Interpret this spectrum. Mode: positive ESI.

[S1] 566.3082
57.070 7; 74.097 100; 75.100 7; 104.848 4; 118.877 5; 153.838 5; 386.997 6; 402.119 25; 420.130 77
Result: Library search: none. No confident formula. Fragments with one fitting formula: 74.097 C4H12N+, 57.070 C4H9+. Elutes at 12.5 min.

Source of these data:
Acquired on: Q Exactive HF
Study design: Exo-metabolomics of culture supernatant from iron oxidizing bacteria, compared with medium blanks. Supernatants were solid phase extracted and analysed by untargeted LC-MS/MS.
Preparation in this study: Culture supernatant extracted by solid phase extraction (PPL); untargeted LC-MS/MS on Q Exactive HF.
Sample metadata: extract: solid phase extraction (PPL); material: culture supernatant
Study: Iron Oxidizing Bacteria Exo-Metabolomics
Keywords: Non-targeted Metabolomics, Iron Oxidizing Bacteria, Exo-Metabolome
